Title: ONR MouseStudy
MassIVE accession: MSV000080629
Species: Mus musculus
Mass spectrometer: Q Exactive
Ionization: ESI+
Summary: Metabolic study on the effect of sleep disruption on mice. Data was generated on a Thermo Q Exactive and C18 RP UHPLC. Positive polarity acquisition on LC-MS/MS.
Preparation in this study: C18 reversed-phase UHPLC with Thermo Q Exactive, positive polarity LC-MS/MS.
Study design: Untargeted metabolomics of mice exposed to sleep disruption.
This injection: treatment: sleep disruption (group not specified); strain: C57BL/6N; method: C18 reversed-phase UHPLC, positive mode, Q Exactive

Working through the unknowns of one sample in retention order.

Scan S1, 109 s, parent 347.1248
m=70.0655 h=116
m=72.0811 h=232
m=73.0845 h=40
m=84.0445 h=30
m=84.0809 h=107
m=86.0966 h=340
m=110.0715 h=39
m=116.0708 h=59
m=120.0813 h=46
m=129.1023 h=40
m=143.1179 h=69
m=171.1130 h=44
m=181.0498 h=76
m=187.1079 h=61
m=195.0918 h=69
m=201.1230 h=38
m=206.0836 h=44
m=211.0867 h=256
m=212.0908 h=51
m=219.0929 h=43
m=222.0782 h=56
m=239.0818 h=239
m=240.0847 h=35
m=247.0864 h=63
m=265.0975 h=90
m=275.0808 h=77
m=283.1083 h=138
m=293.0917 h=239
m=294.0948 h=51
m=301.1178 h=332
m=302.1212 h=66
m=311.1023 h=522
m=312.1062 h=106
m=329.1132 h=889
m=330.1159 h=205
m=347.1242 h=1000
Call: Best ion formula, uncertain: C17H19N2O6+. Estimated probability 0.69.
Possible structures for C17H18N2O6 [M+H]+ (probability): O=C(O)c1cc2c([nH]c3ccccc32)c(C(O)CC(O)C(O)CO)n1 (in silico) (11%); not listed (89%)
Peak formulas, by exact mass: 347.1242 C17H19N2O6+ precursor; 329.1132 C17H17N2O5+; 311.1023 C17H15N2O4+; 301.1178 C16H17N2O4+; 293.0917 C17H13N2O3+; 283.1083 C16H15N2O3+; 275.0808 C17H11N2O2+; 265.0975 C16H13N2O2+; 247.0864 C16H11N2O+; 239.0818 C14H11N2O2+; 219.0929 C15H11N2+; 211.0867 C13H11N2O+; 195.0918 C13H11N2+; 181.0498 C9H9O4+; 129.1023 C6H13N2O+; 120.0813 C8H10N+; 116.0708 C5H10NO2+; 86.0966 C5H12N+; 84.0809 C5H10N+; 72.0811 C4H10N+; 70.0655 C4H8N+

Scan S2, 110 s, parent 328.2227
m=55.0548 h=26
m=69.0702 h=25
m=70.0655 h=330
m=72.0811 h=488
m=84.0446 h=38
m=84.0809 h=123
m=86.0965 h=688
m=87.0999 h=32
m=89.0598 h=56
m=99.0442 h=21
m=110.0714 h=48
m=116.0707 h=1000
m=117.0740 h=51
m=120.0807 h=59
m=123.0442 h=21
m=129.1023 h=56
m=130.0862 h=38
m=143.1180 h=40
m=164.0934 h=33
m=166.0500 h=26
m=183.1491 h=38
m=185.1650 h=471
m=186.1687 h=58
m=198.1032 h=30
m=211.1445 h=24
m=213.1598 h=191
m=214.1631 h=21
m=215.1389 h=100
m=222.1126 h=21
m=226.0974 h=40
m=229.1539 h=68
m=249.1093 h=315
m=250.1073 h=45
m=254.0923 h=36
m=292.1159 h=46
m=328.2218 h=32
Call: Tentatively Leu-Val-Pro, CC(C)CC(N)C(=O)NC(C(=O)N1CCCC1C(=O)O)C(C)C or a related isomer (C16H29N3O4, [M+H]+). Class: Carboxylic acids and derivatives. Estimated probability 0.52.
Possible structures for C16H29N3O4 [M+H]+ (probability): Ile-Val-Pro, CCC(C)C(N)C(=O)NC(C(=O)N1CCCC1C(=O)O)C(C)C (10%); Val-Ile-Pro, CCC(C)C(NC(=O)C(N)C(C)C)C(=O)N1CCCC1C(=O)O (8%); Leu-Val-Pro, CC(C)CC(N)C(=O)NC(C(=O)N1CCCC1C(=O)O)C(C)C (6%); Val-Leu-Pro, CC(C)CC(NC(=O)C(N)C(C)C)C(=O)N1CCCC1C(=O)O (4%); not listed (72%)
Peak formulas, by exact mass: 328.2218 C16H30N3O4+ precursor; 229.1539 C11H21N2O3+; 215.1389 C10H19N2O3+; 213.1598 C11H21N2O2+; 185.1650 C10H21N2O+; 143.1180 C7H15N2O+; 129.1023 C6H13N2O+; 120.0807 C8H10N+; 116.0707 C5H10NO2+; 110.0714 C5H8N3+; 86.0965 C5H12N+; 84.0809 C5H10N+; 72.0811 C4H10N+; 70.0655 C4H8N+

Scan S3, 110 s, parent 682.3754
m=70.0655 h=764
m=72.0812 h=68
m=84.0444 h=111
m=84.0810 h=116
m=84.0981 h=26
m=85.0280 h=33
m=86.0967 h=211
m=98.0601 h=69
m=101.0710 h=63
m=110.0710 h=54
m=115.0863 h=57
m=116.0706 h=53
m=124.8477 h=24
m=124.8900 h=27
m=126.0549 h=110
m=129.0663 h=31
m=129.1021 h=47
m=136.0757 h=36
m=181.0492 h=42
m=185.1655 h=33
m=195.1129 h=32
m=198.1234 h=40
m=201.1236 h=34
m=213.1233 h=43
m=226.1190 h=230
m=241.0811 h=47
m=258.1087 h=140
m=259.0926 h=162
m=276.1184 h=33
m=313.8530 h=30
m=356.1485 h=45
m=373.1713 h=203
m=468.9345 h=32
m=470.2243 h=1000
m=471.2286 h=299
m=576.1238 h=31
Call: By mass alone: 116.0706 C5H10NO2+, 115.0863 C5H11N2O+, 110.0710 C5H8N3+, 101.0710 C4H9N2O+, 86.0967 C5H12N+, 84.0810 C5H10N+, 84.0444 C4H6NO+, 72.0812 C4H10N+, 70.0655 C4H8N+.

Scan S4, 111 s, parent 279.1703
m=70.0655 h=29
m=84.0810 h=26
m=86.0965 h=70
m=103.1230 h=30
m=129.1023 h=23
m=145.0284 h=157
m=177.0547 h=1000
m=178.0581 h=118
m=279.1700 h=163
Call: Likely Feruloylcadaverine, COc1cc(C=CC(=O)NCCCCCN)ccc1O (C15H22N2O3, [M+H]+). Estimated probability 0.71.
Possible structures for C15H22N2O3 [M+H]+ (probability): Feruloylcadaverine, COc1cc(C=CC(=O)NCCCCCN)ccc1O (71%); not listed (29%)
Peak formulas, by exact mass: 279.1700 C15H23N2O3+ precursor; 177.0547 C10H9O3+ feruloyl acylium; 145.0284 C9H5O2+; 86.0965 C5H12N+

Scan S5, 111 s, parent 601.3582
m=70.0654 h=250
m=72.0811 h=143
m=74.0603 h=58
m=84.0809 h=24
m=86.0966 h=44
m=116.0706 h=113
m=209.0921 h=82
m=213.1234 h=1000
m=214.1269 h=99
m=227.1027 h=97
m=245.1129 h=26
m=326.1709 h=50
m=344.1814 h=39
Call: Best ion formula, uncertain: C27H49N6O9+. Estimated probability 0.88.
Peak formulas, by exact mass: 326.1709 C15H24N3O5+; 213.1234 C10H17N2O3+; 209.0921 C10H13N2O3+; 116.0706 C5H10NO2+; 86.0966 C5H12N+; 74.0603 C3H8NO+; 72.0811 C4H10N+; 70.0654 C4H8N+

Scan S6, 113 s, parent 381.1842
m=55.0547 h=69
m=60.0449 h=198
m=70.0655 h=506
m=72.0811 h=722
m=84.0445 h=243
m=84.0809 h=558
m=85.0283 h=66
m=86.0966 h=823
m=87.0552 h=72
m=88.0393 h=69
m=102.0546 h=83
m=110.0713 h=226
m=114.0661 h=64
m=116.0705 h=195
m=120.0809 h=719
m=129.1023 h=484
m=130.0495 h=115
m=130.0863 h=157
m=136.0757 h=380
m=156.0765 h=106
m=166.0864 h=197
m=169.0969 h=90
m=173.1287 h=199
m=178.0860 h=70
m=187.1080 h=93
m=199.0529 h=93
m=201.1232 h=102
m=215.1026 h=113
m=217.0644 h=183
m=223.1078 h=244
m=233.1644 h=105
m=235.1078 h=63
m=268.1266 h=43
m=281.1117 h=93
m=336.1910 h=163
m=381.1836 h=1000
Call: Tentative formulas, best first: C19H29N2O4S+ (89% of fragment height). By mass alone: 156.0765 C6H10N3O2+, 130.0495 C5H8NO3+, 129.1023 C6H13N2O+, 120.0809 C8H10N+, 116.0705 C5H10NO2+, 114.0661 C4H8N3O+, 102.0546 C4H8NO2+, 88.0393 C3H6NO2+, 87.0552 C3H7N2O+, 86.0966 C5H12N+, 85.0283 C4H5O2+, 84.0809 C5H10N+, 84.0445 C4H6NO+, 72.0811 C4H10N+, 70.0655 C4H8N+, 60.0449 C2H6NO+, 55.0547 C4H7+.

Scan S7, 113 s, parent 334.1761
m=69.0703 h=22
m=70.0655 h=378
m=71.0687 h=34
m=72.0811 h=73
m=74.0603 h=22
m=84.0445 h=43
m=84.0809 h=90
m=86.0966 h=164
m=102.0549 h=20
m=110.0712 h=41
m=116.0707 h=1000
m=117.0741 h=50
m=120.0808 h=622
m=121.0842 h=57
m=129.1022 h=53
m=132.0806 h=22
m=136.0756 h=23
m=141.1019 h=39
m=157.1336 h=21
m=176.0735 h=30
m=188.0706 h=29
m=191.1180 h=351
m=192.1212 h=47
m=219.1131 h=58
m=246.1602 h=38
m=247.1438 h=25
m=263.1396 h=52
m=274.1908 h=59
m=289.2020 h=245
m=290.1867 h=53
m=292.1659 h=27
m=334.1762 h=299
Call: [M+H]+ of C17H23N3O4; probably Ala-Phe-Pro, CC(N)C(=O)NC(Cc1ccccc1)C(=O)N1CCCC1C(=O)O or a near isomer. Estimated probability 0.72.
Possible structures for C17H23N3O4 [M+H]+ (probability): Ala-Phe-Pro, CC(N)C(=O)NC(Cc1ccccc1)C(=O)N1CCCC1C(=O)O (72%); Phe-Ala-Pro, CC(NC(=O)C(N)Cc1ccccc1)C(=O)N1CCCC1C(=O)O (3%); not listed (25%)
Peak formulas, by exact mass: 334.1762 C17H24N3O4+ precursor; 290.1867 C16H24N3O2+; 263.1396 C14H19N2O3+; 219.1131 C12H15N2O2+; 191.1180 C11H15N2O+; 129.1022 C6H13N2O+; 120.0808 C8H10N+; 116.0707 C5H10NO2+; 110.0712 C5H8N3+; 86.0966 C5H12N+; 84.0809 C5H10N+; 84.0445 C4H6NO+; 72.0811 C4H10N+; 70.0655 C4H8N+

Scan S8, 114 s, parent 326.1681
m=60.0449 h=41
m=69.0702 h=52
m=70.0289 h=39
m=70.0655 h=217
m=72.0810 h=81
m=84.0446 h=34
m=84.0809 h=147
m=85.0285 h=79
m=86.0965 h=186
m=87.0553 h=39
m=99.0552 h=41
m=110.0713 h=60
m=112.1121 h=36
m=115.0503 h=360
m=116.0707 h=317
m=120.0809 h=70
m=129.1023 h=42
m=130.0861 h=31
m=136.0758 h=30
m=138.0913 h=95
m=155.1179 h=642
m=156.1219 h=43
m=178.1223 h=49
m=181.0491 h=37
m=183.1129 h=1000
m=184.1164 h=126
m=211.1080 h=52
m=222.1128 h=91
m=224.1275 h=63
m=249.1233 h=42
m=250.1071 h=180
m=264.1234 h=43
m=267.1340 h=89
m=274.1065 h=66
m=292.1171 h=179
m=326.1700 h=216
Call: By mass alone: 120.0809 C8H10N+, 116.0707 C5H10NO2+, 115.0503 C4H7N2O2+, 86.0965 C5H12N+, 85.0285 C4H5O2+, 84.0809 C5H10N+, 72.0810 C4H10N+, 70.0655 C4H8N+, 69.0702 C5H9+.

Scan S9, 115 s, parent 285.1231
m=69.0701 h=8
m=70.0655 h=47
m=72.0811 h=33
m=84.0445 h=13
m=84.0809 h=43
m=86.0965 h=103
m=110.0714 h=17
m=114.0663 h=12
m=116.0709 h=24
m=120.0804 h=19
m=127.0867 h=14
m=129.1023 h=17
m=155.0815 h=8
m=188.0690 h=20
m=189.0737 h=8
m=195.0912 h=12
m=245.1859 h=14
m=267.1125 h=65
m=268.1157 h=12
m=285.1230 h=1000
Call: Ion formula C16H17N2O3+; adduct and structure open. This scan alone may not settle the call. Estimated probability 0.96.
Peak formulas, by exact mass: 285.1230 C16H17N2O3+ precursor; 267.1125 C16H15N2O2+; 195.0912 C13H11N2+; 155.0815 C7H11N2O2+; 127.0867 C6H11N2O+; 120.0804 C8H10N+; 116.0709 C5H10NO2+; 84.0809 C5H10N+; 84.0445 C4H6NO+; 72.0811 C4H10N+; 70.0655 C4H8N+; 69.0701 C5H9+

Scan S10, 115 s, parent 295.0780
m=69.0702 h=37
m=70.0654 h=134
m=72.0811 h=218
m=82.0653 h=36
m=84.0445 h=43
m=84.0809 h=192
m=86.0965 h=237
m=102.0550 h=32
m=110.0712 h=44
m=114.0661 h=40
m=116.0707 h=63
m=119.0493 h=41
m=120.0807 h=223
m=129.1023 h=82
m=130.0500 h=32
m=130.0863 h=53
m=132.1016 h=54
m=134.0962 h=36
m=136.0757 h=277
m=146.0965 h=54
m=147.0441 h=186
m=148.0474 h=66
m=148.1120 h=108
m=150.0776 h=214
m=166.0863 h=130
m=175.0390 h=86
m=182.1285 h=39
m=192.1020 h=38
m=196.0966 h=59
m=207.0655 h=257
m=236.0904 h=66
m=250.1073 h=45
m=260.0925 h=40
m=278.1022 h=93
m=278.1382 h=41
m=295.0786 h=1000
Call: Ion C10H19N2O4S2+, likely [M+H]+ of C10H18N2O4S2; structure open. This scan alone may not settle the call. Estimated probability 0.72.
Possible structures for C10H18N2O4S2 [M+H]+ (probability): CCC(C)C1=NC(C(=O)NCCS(=O)(=O)O)CS1 (34%); not listed (66%)
Peak formulas, by exact mass: 295.0786 C10H19N2O4S2+ precursor; 196.0966 C10H14NO3+; 166.0863 C9H12NO2+; 148.1120 C10H14N+; 147.0441 C9H7O2+; 146.0965 C10H12N+; 136.0757 C8H10NO+; 134.0962 C9H12N+; 132.1016 C6H14NO2+; 130.0863 C6H12NO2+; 130.0500 C5H8NO3+; 129.1023 C6H13N2O+; 120.0807 C8H10N+; 119.0493 C8H7O+; 116.0707 C5H10NO2+; 102.0550 C4H8NO2+; 86.0965 C5H12N+; 84.0809 C5H10N+; 84.0445 C4H6NO+; 82.0653 C5H8N+; 72.0811 C4H10N+; 70.0654 C4H8N+; 69.0702 C5H9+

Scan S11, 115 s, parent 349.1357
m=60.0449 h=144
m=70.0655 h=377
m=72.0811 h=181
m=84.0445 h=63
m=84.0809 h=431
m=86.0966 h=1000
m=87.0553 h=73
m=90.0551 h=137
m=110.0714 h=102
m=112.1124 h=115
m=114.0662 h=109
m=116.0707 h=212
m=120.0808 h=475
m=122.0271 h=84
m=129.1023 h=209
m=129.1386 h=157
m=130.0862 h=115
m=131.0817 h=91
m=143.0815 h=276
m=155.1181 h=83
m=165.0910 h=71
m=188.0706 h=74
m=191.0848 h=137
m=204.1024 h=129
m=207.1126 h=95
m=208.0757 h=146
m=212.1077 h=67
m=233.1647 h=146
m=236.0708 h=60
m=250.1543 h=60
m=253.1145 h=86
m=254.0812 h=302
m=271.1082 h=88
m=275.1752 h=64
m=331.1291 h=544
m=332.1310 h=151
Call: By mass alone: 155.1181 C8H15N2O+, 143.0815 C6H11N2O2+, 131.0817 C5H11N2O2+, 129.1386 C7H17N2+, 120.0808 C8H10N+, 116.0707 C5H10NO2+, 112.1124 C7H14N+, 90.0551 C3H8NO2+, 87.0553 C3H7N2O+, 86.0966 C5H12N+, 84.0809 C5H10N+, 84.0445 C4H6NO+, 72.0811 C4H10N+, 70.0655 C4H8N+, 60.0449 C2H6NO+.

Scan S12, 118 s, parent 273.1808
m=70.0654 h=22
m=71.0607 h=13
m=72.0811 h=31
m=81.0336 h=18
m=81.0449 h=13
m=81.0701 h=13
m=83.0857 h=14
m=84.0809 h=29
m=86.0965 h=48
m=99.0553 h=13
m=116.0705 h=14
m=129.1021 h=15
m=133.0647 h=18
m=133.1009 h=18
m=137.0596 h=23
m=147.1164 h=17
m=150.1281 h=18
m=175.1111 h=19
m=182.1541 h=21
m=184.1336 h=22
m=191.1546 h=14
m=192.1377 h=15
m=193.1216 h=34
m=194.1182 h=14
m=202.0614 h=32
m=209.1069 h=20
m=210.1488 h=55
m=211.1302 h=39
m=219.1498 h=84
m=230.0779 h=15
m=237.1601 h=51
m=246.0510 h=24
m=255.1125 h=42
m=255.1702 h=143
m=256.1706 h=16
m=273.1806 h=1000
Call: Best ion formula, uncertain: C13H25N2O4+. This scan alone may not settle the call. Estimated probability 0.76.
Peak formulas, by exact mass: 273.1806 C13H25N2O4+ precursor; 255.1702 C13H23N2O3+; 237.1601 C13H21N2O2+; 219.1498 C13H19N2O+; 210.1488 C12H20NO2+; 194.1182 C11H16NO2+; 193.1216 C12H17O2+; 192.1377 C12H18NO+; 191.1546 C12H19N2+; 184.1336 C10H18NO2+; 182.1541 C11H20NO+; 175.1111 C12H15O+; 150.1281 C10H16N+; 147.1164 C11H15+; 137.0596 C8H9O2+; 133.1009 C10H13+; 133.0647 C9H9O+; 129.1021 C6H13N2O+; 116.0705 C5H10NO2+; 99.0553 C4H7N2O+; 86.0965 C5H12N+; 84.0809 C5H10N+; 83.0857 C6H11+; 81.0701 C6H9+; 81.0449 C4H5N2+; 81.0336 C5H5O+; 72.0811 C4H10N+; 71.0607 C3H7N2+; 70.0654 C4H8N+

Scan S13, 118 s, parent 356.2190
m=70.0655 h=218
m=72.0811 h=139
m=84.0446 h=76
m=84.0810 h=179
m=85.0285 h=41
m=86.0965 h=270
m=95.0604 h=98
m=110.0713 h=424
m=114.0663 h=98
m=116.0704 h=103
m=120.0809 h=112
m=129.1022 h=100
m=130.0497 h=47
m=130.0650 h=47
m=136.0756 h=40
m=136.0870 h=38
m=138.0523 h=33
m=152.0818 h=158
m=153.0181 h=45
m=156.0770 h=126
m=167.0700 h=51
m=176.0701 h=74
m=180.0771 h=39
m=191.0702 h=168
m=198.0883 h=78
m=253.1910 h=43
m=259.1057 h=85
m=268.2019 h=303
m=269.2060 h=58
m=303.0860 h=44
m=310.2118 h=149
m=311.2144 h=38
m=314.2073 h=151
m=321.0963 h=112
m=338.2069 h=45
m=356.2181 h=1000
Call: Best ion formula, uncertain: C17H30N3O5+. Estimated probability 0.78.
Peak formulas, by exact mass: 356.2181 C17H30N3O5+ precursor; 338.2069 C17H28N3O4+; 314.2073 C15H28N3O4+; 310.2118 C16H28N3O3+; 268.2019 C14H26N3O2+; 253.1910 C14H25N2O2+; 198.0883 C8H12N3O3+; 191.0702 C11H11O3+; 180.0771 C8H10N3O2+; 176.0701 C10H10NO2+; 167.0700 C9H11O3+; 156.0770 C6H10N3O2+; 153.0181 C7H5O4+; 152.0818 C7H10N3O+; 136.0870 C7H10N3+; 136.0756 C8H10NO+; 130.0650 C9H8N+; 130.0497 C5H8NO3+; 129.1022 C6H13N2O+; 120.0809 C8H10N+; 116.0704 C5H10NO2+; 114.0663 C4H8N3O+; 110.0713 C5H8N3+; 95.0604 C5H7N2+; 86.0965 C5H12N+; 85.0285 C4H5O2+; 84.0810 C5H10N+; 84.0446 C4H6NO+; 72.0811 C4H10N+; 70.0655 C4H8N+

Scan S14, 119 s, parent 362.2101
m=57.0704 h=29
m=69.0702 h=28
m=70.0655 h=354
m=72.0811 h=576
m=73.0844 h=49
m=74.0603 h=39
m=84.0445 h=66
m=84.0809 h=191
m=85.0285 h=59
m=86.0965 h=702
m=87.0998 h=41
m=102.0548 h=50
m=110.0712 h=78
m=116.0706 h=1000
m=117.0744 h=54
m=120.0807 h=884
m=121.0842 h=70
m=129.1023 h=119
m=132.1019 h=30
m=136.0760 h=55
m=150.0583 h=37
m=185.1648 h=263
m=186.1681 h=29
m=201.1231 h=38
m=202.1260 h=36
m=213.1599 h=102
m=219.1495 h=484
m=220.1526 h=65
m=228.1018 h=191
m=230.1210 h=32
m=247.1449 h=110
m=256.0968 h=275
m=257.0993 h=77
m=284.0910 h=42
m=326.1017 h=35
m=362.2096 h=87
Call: Ion C16H32N3O4S+, likely [M+H]+ of C16H31N3O4S; structure open. This scan alone may not settle the call. Estimated probability 0.81.
Peak formulas, by exact mass: 362.2096 C16H32N3O4S+ precursor; 247.1449 C14H19N2O2+; 228.1018 C6H18N3O4S+; 219.1495 C13H19N2O+; 213.1599 C11H21N2O2+; 185.1648 C10H21N2O+; 136.0760 C8H10NO+; 129.1023 C6H13N2O+; 120.0807 C8H10N+; 116.0706 C5H10NO2+; 110.0712 C5H8N3+; 102.0548 C4H8NO2+; 86.0965 C5H12N+; 85.0285 C4H5O2+; 84.0809 C5H10N+; 84.0445 C4H6NO+; 72.0811 C4H10N+; 70.0655 C4H8N+

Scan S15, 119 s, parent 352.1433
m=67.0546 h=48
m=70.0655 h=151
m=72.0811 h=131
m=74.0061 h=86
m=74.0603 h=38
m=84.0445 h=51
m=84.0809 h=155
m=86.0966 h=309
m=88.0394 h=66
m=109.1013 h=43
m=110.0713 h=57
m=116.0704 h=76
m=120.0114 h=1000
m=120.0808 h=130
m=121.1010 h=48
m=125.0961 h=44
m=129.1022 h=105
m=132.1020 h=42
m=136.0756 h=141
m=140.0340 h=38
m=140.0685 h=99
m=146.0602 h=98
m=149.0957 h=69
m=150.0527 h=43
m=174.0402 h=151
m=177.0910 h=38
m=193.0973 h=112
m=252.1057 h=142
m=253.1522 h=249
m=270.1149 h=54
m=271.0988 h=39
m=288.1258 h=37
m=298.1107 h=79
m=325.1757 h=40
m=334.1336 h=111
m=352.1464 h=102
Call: Losses from the precursor: H2O to 334.1336. By mass alone: 120.0808 C8H10N+, 116.0704 C5H10NO2+, 88.0394 C3H6NO2+, 86.0966 C5H12N+, 84.0809 C5H10N+, 84.0445 C4H6NO+, 72.0811 C4H10N+, 70.0655 C4H8N+.

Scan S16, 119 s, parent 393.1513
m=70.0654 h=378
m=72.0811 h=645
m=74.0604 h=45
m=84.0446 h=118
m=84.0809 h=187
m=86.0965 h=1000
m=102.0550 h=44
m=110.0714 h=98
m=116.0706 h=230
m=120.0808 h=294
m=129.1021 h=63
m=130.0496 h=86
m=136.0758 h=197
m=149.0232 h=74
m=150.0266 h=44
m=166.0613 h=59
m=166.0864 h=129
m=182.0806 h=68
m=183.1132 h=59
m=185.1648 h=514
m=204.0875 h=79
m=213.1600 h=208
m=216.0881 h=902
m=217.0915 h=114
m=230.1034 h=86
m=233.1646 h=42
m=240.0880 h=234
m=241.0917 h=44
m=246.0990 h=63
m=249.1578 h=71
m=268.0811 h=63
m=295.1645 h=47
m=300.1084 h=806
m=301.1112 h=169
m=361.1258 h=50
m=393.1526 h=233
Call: [M+H]+ of C16H20N6O6; best candidate, uncertain: COC(=O)NC(C(=O)OC)C(O)Cc1c(C)nc2n(C)c3nc[nH]c3c(=O)n12. Estimated probability 0.51.
Possible structures for C16H20N6O6 [M+H]+ (probability): COC(=O)NC(C(=O)OC)C(O)Cc1c(C)nc2n(C)c3nc[nH]c3c(=O)n12 (51%); not listed (49%)
Peak formulas, by exact mass: 393.1526 C16H21N6O6+ precursor; 361.1258 C15H17N6O5+; 300.1084 C14H14N5O3+; 268.0811 C12H14NO6+; 246.0990 C11H12N5O2+; 233.1646 C14H21N2O+; 216.0881 C10H10N5O+; 183.1132 C9H15N2O2+; 182.0806 C9H12NO3+; 166.0864 C9H12NO2+; 166.0613 C7H8N3O2+; 149.0232 C8H5O3+; 136.0758 C8H10NO+; 130.0496 C5H8NO3+; 129.1021 C6H13N2O+; 120.0808 C8H10N+; 116.0706 C5H10NO2+; 110.0714 C5H8N3+; 102.0550 C4H8NO2+; 86.0965 C5H12N+; 84.0809 C5H10N+; 84.0446 C4H6NO+; 74.0604 C3H8NO+; 72.0811 C4H10N+; 70.0654 C4H8N+
